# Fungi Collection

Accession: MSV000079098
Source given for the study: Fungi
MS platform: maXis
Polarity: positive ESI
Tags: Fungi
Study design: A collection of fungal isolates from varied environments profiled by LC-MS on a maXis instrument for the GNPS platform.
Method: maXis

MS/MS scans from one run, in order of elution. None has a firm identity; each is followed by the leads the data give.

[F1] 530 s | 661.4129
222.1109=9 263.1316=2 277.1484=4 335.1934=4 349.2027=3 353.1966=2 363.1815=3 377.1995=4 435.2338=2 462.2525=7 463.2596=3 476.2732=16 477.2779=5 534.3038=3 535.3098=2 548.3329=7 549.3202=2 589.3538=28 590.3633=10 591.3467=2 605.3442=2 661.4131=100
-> Ion C33H58N4NaO8+, likely [M+Na]+ of C33H58N4O8; structure open. Class: Peptidomimetics. Confidence 0.89.
Fragment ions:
  661.4131 = C33H58N4NaO8+ (precursor)
  463.2596 = C23H35N4O6+
Ranked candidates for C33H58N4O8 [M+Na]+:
  CC(C)CC1NC(=O)C(C(C)C)NC(=O)CC(C)COC(=O)C(CC(C)C)N(C)C(=O)C(C(C)C)NC(=O)C(C(C)C)OC1=O 7%
  Sporidesmolide-I, CC(C)CC1N=C(O)C(C(C)C)N=C(O)C(C(C)C)OC(=O)C(CC(C)C)N(C)C(=O)C(C(C)C)N=C(O)C(C(C)C)OC1=O 5%
  not listed 88%

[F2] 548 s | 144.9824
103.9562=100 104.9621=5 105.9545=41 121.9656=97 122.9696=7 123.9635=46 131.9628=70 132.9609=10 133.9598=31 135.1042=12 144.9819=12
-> Likely inorganic or metal-containing ion. Confidence 0.80.

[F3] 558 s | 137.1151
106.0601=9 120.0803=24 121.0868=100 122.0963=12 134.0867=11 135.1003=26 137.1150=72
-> Ion formula probably C9H14N+. What was isolated is the M+1 isotope of that ion. Confidence 0.86.

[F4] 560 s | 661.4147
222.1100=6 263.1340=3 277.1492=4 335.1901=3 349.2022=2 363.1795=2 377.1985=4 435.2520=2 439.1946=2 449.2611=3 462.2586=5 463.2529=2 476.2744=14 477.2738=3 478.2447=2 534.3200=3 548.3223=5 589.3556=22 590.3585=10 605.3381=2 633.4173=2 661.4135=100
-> Ion C33H58N4NaO8+, likely [M+Na]+ of C33H58N4O8; structure open. Class: Peptidomimetics. Confidence 0.89.
Fragment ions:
  661.4135 = C33H58N4NaO8+ (precursor)
  633.4173 = C32H58N4NaO7+
  477.2738 = C24H37N4O6+
  435.2520 = C23H35N2O6+
Ranked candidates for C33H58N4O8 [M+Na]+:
  CC(C)CC1NC(=O)C(C(C)C)NC(=O)CC(C)COC(=O)C(CC(C)C)N(C)C(=O)C(C(C)C)NC(=O)C(C(C)C)OC1=O 7%
  Sporidesmolide-I, CC(C)CC1N=C(O)C(C(C)C)N=C(O)C(C(C)C)OC(=O)C(CC(C)C)N(C)C(=O)C(C(C)C)N=C(O)C(C(C)C)OC1=O 5%
  not listed 88%

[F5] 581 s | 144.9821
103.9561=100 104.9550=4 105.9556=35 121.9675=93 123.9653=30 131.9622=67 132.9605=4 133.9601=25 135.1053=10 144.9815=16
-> Likely inorganic or metal-containing ion. Confidence 0.80.

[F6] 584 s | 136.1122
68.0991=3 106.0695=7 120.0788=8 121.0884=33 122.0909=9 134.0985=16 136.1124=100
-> Ion formula C9H14N+; adduct and structure open. A better scan would help confirm this.

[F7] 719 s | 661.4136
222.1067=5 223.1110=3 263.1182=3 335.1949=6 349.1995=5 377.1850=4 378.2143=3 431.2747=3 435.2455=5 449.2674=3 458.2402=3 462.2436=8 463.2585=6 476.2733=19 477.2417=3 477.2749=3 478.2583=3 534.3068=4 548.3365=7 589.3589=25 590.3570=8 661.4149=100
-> Ion formula probably C33H58N4NaO8+. Confidence 0.58.
Fragment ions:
  661.4149 = C33H58N4NaO8+ (precursor)
  478.2583 = C24H36N3O7+
  477.2417 = C24H38NaO8+
  463.2585 = C23H35N4O6+
  449.2674 = C24H37N2O6+
  222.1067 = C7H16N3O5+
Ranked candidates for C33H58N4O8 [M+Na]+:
  CC(C)CC1NC(=O)C(C(C)C)NC(=O)CC(C)COC(=O)C(CC(C)C)N(C)C(=O)C(C(C)C)NC(=O)C(C(C)C)OC1=O 21%
  not listed 79%

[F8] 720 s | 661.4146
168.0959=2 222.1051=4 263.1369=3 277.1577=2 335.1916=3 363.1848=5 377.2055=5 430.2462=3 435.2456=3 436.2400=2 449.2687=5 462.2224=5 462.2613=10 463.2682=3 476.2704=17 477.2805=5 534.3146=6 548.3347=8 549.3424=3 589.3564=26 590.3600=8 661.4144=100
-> Ion C33H58N4NaO8+, likely [M+Na]+ of C33H58N4O8; structure open. Class: Peptidomimetics. Confidence 0.88.
Fragment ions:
  661.4144 = C33H58N4NaO8+ (precursor)
  462.2224 = C21H33N3NaO7+
  430.2462 = C21H36NO8+
  168.0959 = C4H14N3O4+
Ranked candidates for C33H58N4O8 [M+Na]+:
  CC(C)CC1NC(=O)C(C(C)C)NC(=O)CC(C)COC(=O)C(CC(C)C)N(C)C(=O)C(C(C)C)NC(=O)C(C(C)C)OC1=O 7%
  Sporidesmolide-I, CC(C)CC1N=C(O)C(C(C)C)N=C(O)C(C(C)C)OC(=O)C(CC(C)C)N(C)C(=O)C(C(C)C)N=C(O)C(C(C)C)OC1=O 5%
  not listed 88%

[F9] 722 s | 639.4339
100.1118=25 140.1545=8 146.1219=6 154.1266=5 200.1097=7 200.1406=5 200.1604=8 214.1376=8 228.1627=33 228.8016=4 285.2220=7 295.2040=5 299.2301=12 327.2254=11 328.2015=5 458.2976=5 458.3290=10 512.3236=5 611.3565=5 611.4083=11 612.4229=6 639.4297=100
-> Ion formula probably C33H59N4O8+. Confidence 0.51.
Fragment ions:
  639.4297 = C33H59N4O8+ (precursor)
  612.4229 = C32H58N3O8+
  512.3236 = C27H46NO8+
  328.2015 = C19H26N3O2+
  299.2301 = C16H31N2O3+
  285.2220 = C20H29O+
  100.1118 = C6H14N+
Ranked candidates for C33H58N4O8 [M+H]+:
  CC(C)CC1NC(=O)C(C(C)C)NC(=O)CC(C)COC(=O)C(CC(C)C)N(C)C(=O)C(C(C)C)NC(=O)C(C(C)C)OC1=O 40%
  Sporidesmolide-I, CC(C)CC1N=C(O)C(C(C)C)N=C(O)C(C(C)C)OC(=O)C(CC(C)C)N(C)C(=O)C(C(C)C)N=C(O)C(C(C)C)OC1=O 5%
  not listed 55%
